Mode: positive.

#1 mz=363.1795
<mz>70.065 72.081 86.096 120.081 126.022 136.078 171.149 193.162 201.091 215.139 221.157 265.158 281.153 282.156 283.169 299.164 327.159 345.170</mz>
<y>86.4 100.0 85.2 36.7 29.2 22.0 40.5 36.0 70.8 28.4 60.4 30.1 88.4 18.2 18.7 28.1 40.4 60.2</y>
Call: [M+H]+ of C16H22N6O4; a weak lead is Thyrotropin releasing hormone, NC(=O)C1CCCN1C(=O)C(Cc1cnc[nH]1)NC(=O)C1CCC(=O)N1 or something close to it. This spectrum alone may not be enough to confirm it. tR 2.4 min.
Assigned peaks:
m/z 70.065 C4H8N+
m/z 72.081 C4H10N+
m/z 86.096 C5H12N+
m/z 120.081 C8H10N+
m/z 171.149 C9H19N2O+
m/z 215.139 C10H19N2O3+
m/z 281.153 C15H17N6+ (loss of CH6O4)
m/z 283.169 C15H19N6+ (loss of CH4O4)
m/z 299.164 C15H19N6O+ (loss of CH2O2 + H2O)
m/z 327.159 C16H19N6O2+ (loss of 2 H2O)
Chance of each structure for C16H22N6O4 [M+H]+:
Thyrotropin releasing hormone, NC(=O)C1CCCN1C(=O)C(Cc1cnc[nH]1)NC(=O)C1CCC(=O)N1 41%
something else 59%

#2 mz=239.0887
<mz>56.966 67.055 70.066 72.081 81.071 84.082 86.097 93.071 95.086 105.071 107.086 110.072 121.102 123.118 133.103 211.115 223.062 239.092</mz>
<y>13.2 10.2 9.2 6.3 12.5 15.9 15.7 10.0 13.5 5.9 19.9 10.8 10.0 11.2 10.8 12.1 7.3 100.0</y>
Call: Small ions: 107.086 C8H11+, 95.086 C7H11+, 93.071 C7H9+, 81.071 C6H9+, 67.055 C5H7+. tR 2.4 min.

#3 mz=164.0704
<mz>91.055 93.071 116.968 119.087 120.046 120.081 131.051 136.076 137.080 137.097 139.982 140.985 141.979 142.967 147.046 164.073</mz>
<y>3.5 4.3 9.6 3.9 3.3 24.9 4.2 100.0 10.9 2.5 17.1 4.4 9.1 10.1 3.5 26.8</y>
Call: [M+H-H2O]+ of C9H11NO3; a weak lead is Tyrosine, NC(Cc1ccc(O)cc1)C(=O)O or something close to it. tR 2.4 min.
Assigned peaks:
m/z 93.071 C7H9+ (loss of C2HNO2)
m/z 120.081 C8H10N+ (loss of CO2)
m/z 136.076 C8H10NO+ (loss of CO)
Chance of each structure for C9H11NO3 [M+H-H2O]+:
Tyrosine, NC(Cc1ccc(O)cc1)C(=O)O 7%
3-Hydroxyphenylalanine, NC(Cc1cccc(O)c1)C(=O)O 3%
something else 90%

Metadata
Organism: Mus musculus
Instrument: Q-Exactive
Preparation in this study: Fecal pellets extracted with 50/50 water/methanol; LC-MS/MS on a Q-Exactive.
Time: collection 8
Cage: 1
Medium: high-fat diet
Genotype: LDLR knockout
Setting: In chamber
Extract: 50/50 water/methanol
Treatment: intermittent hypoxia (IHH)
Dose: 8 weeks
Material: feces
Latitude and longitude as deposited: 32.84 N, 117.26 W
Study: Mouse Fecal Metabolites
